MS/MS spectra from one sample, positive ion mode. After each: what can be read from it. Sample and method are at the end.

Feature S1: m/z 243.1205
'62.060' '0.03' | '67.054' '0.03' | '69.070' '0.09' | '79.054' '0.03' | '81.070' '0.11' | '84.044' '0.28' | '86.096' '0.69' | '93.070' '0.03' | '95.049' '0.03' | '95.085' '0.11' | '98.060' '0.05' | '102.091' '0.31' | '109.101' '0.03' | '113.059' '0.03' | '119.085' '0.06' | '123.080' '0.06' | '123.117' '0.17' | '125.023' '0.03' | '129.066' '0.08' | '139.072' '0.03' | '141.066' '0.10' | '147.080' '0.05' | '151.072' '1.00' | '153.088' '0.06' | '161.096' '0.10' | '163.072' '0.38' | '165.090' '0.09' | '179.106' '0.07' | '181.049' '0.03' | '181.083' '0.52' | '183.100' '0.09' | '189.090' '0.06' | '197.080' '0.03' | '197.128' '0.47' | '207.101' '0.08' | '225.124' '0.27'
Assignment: Small ions: 123.117 C9H15+, 119.085 C9H11+, 102.091 C5H12NO+, 98.060 C5H8NO+, 95.085 C7H11+, 86.096 C5H12N+, 84.044 C4H6NO+, 81.070 C6H9+, 69.070 C5H9+. Retention 2.0 min.

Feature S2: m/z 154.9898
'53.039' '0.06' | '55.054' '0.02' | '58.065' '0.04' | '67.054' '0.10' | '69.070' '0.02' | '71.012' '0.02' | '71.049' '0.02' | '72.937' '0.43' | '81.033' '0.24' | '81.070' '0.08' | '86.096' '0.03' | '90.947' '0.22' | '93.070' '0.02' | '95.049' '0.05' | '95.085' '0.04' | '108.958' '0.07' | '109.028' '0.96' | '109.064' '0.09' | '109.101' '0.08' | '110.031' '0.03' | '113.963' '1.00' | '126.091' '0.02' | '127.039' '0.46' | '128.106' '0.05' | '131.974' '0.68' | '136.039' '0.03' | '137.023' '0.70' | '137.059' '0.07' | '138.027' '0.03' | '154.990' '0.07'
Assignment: Reads as iron adduct ion (FeC4H7N2O+). Estimated probability 0.93. Retention 1.9 min.

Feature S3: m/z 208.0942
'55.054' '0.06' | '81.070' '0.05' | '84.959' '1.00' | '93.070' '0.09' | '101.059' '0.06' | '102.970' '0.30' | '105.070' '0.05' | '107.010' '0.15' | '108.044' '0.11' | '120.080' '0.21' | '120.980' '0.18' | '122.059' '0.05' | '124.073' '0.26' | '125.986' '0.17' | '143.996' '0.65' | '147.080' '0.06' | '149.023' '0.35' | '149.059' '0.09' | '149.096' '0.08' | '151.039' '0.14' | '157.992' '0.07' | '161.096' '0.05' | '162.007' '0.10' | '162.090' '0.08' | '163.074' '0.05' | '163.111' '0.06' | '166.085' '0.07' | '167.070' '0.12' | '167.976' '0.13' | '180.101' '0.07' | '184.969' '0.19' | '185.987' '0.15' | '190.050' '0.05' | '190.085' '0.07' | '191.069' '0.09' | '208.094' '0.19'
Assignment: Tentative composition C9H15NNaO3+. Another ion of the same compound would help confirm this. Some main peaks are unassigned, so the spectrum may be mixed. Retention 2.0 min.

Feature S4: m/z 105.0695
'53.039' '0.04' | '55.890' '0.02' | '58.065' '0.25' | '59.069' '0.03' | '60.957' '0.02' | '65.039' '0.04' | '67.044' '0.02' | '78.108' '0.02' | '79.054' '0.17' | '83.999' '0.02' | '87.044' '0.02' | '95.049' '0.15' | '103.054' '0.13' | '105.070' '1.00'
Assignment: Composition C8H9+; not identified further. Retention 1.9 min.

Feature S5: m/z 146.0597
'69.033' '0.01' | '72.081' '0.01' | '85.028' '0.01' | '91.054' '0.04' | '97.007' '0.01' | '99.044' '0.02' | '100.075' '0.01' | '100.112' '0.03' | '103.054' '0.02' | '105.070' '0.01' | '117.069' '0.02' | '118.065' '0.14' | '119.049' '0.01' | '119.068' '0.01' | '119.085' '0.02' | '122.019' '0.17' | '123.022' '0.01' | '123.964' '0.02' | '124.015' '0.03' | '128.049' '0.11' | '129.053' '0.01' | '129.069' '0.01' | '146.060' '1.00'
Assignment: Tentative composition C9H8NO+. Estimated probability 0.88. Retention 2.0 min.
Peak formulas, by exact mass: 69.033: C4H5O+ (C5H3N lost) | 91.054: C7H7+ (C2HNO lost) | 103.054: C8H7+ (HNCO lost) | 118.065: C8H8N+ (CO lost) | 119.049: C8H7O+ (HCN lost) | 128.049: C9H6N+ (H2O lost) | 146.060: C9H8NO+ (precursor)

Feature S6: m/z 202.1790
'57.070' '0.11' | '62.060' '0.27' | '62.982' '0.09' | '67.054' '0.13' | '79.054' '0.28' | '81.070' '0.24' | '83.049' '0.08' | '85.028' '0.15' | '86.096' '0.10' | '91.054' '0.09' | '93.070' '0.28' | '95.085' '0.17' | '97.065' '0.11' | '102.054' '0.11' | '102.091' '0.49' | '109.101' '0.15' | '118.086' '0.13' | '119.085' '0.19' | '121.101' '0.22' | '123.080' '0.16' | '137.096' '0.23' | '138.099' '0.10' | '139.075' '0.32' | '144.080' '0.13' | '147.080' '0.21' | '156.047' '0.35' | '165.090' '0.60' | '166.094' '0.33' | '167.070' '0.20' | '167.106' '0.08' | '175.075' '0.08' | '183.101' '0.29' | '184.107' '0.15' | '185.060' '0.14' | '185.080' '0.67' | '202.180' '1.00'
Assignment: Tentative composition C11H24NO2+. This scan alone may not settle the call. Retention 2.1 min.

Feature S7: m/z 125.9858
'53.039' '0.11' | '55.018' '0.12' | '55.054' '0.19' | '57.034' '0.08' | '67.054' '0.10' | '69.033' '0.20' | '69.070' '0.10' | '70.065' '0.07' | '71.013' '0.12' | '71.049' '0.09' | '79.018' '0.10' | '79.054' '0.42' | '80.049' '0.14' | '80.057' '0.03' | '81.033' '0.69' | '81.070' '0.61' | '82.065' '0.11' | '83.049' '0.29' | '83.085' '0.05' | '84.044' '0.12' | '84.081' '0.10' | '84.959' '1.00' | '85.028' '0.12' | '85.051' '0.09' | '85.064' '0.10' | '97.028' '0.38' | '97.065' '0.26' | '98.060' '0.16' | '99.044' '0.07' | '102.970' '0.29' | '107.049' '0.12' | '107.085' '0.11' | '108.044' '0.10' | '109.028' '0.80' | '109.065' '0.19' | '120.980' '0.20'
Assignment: Small ions: 79.018 C5H3O+. Retention 1.9 min.

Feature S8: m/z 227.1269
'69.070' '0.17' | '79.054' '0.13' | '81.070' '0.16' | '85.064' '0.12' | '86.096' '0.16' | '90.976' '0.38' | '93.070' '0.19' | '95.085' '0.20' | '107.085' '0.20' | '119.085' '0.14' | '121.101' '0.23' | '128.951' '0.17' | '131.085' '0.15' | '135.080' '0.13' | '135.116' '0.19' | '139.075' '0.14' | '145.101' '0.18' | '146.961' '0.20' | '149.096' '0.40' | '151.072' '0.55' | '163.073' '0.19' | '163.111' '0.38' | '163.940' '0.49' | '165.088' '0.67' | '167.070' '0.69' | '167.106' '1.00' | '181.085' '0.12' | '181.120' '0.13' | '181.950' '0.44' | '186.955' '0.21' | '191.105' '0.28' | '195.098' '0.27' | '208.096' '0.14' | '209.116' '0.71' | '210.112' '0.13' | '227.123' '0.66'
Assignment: Losses from the precursor: H2O to 209.116, 2 H2O to 191.105, C2H4O2 to 167.106, CH2O2 + H2O to 163.111. Small ions: 163.111 C11H15O+, 149.096 C10H13O+, 135.116 C10H15+, 135.080 C9H11O+, 119.085 C9H11+, 107.085 C8H11+, 95.085 C7H11+, 93.070 C7H9+, 86.096 C5H12N+, 85.064 C5H9O+, 81.070 C6H9+, 79.054 C6H7+, 69.070 C5H9+. Retention 2.1 min.

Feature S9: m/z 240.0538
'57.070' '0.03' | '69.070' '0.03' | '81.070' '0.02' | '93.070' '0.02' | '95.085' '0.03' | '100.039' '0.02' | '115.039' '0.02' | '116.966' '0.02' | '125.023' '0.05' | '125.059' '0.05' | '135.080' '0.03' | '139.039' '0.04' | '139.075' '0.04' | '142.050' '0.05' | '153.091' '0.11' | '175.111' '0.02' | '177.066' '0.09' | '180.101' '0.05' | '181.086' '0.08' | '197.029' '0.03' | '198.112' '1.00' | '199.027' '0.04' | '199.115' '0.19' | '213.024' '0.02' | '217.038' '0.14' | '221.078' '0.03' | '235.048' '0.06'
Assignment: Not annotated. Retention 1.9 min.

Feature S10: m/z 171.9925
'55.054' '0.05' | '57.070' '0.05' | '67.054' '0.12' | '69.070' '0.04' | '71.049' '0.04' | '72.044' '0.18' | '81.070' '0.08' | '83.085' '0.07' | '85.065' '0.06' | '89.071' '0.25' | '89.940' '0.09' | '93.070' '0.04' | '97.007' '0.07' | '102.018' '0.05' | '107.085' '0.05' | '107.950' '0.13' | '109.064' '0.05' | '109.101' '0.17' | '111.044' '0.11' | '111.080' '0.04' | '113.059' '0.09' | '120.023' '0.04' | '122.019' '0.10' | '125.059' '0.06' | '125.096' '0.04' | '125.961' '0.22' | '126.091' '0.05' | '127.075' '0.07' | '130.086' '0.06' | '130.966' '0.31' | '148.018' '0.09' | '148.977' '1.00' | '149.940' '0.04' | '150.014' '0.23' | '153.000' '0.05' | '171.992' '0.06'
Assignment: Reads as inorganic or metal-containing ion. Estimated probability 0.80. Retention 1.9 min.

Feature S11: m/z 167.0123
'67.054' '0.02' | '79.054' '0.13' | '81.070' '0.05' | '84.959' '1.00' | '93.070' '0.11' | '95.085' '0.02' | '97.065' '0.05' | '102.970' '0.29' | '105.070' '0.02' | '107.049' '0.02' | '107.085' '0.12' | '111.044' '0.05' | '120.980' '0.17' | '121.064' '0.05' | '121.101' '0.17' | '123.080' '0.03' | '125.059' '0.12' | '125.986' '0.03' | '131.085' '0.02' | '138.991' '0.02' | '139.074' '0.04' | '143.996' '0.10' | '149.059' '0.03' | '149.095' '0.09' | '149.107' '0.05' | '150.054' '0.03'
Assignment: Reads as inorganic or metal-containing ion. This scan alone may not settle the call. Estimated probability 0.78. Retention 2.1 min.

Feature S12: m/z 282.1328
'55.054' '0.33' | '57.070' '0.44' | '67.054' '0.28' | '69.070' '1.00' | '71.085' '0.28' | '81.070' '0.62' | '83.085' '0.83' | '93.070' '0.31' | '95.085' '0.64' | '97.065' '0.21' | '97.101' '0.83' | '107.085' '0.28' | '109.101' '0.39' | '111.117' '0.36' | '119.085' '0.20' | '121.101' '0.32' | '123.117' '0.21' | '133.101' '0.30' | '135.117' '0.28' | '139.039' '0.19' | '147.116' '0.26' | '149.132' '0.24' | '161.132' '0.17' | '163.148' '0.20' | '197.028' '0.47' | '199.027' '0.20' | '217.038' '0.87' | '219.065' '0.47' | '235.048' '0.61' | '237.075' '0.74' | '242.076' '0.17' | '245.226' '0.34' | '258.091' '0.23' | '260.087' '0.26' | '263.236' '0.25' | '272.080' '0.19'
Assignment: C14H20NO5+; most likely C14H16O5 as [M+NH4]+. No structure assigned. Estimated probability 0.80. Retention 2.0 min.
Chance of each structure for C14H16O5 [M+NH4]+: ethyl 4,6-dimethoxy-3-methyl-1-benzofuran-2-carboxylate, CCOC(=O)c1oc2cc(OC)cc(OC)c2c1C 0.12 | CCOC(=O)c1c(C)oc2cc(OCC)c(O)cc12 0.08 | ethyl 5,6-dimethoxy-2-methyl-1-benzofuran-3-carboxylate, CCOC(=O)c1c(C)oc2cc(OC)c(OC)cc12 0.08 | other 0.72
Peak formulas, by exact mass: 55.054: C4H7+ | 57.070: C4H9+ | 67.054: C5H7+ | 69.070: C5H9+ | 71.085: C5H11+ | 81.070: C6H9+ | 83.085: C6H11+ | 93.070: C7H9+ | 95.085: C7H11+ | 97.065: C6H9O+ | 97.101: C7H13+ | 107.085: C8H11+ | 109.101: C8H13+ | 111.117: C8H15+ | 119.085: C9H11+ | 123.117: C9H15+ | 133.101: C10H13+ | 135.117: C10H15+ | 139.039: C7H7O3+ | 147.116: C11H15+ | 149.132: C11H17+ | 161.132: C12H17+ | 163.148: C12H19+ | 219.065: C12H11O4+ (C2H9NO lost) | 237.075: C12H13O5+ (C2H7N lost)

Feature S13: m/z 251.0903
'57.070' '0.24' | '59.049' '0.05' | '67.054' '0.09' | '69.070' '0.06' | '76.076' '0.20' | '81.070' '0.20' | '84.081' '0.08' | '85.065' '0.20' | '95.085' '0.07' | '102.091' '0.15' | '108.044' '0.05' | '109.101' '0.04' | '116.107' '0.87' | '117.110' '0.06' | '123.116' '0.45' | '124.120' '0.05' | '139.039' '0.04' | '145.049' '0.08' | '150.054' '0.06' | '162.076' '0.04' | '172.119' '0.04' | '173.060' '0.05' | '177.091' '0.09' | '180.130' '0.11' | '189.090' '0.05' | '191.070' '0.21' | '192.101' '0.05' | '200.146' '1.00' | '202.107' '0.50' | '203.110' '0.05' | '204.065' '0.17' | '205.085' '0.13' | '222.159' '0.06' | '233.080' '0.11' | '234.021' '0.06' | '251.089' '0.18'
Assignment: Composition C13H15O5+; not identified further. This scan alone may not settle the call. Some main peaks are unassigned, so the spectrum may be mixed. Retention 1.9 min.

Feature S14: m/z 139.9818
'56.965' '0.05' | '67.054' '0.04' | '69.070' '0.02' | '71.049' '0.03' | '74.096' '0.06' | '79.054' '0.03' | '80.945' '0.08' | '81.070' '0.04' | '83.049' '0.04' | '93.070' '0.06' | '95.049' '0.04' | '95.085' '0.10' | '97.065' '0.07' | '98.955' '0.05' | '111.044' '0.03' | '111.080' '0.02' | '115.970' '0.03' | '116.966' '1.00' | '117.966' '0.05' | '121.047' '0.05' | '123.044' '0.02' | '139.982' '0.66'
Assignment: No confident match or formula. Retention 1.9 min.

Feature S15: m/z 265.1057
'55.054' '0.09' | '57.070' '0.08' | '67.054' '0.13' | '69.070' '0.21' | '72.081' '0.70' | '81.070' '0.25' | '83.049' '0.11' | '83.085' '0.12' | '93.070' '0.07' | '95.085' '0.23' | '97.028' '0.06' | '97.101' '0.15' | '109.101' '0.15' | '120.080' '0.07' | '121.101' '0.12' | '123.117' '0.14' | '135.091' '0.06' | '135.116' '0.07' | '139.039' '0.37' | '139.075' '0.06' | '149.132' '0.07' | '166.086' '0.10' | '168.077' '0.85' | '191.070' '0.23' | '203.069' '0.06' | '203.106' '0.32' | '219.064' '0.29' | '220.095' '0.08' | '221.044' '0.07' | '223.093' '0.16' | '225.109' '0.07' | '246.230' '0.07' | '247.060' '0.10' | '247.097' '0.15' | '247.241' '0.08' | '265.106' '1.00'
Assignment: C14H17O5+; most likely C14H16O5 as [M+H]+. No structure assigned. Estimated probability 0.84. Retention 1.9 min.
Chance of each structure for C14H16O5 [M+H]+: COc1cc(C(C)C2OC(=O)C=C2C)oc(=O)c1C 0.38 | CCc1c(O)cc(C(C)C2OC(=O)C=C2C)oc1=O (in silico) 0.03 | other 0.59
Peak formulas, by exact mass: 55.054: C4H7+ | 57.070: C4H9+ | 67.054: C5H7+ | 69.070: C5H9+ | 81.070: C6H9+ | 83.049: C5H7O+ | 83.085: C6H11+ | 93.070: C7H9+ | 95.085: C7H11+ | 97.028: C5H5O2+ | 97.101: C7H13+ | 109.101: C8H13+ | 135.116: C10H15+ | 139.039: C7H7O3+ | 139.075: C8H11O2+ | 149.132: C11H17+ | 168.077: C9H12O3+• | 191.070: C11H11O3+ (C3H6O2 lost) | 203.069: C12H11O3+ (C2H6O2 lost) | 203.106: C13H15O2+ (CH2O3 lost) | 219.064: C12H11O4+ (C2H6O lost) | 221.044: C11H9O5+ (C3H8 lost) | 247.097: C14H15O4+ (H2O lost) | 265.106: C14H17O5+ (precursor)

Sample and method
Species: Alternaria
MS platform: Q Exactive
This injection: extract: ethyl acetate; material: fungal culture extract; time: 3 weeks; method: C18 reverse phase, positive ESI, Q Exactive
Study: Chemical and Genetic Fungal Diversity
Tags: LCMS, ALTERNARIA
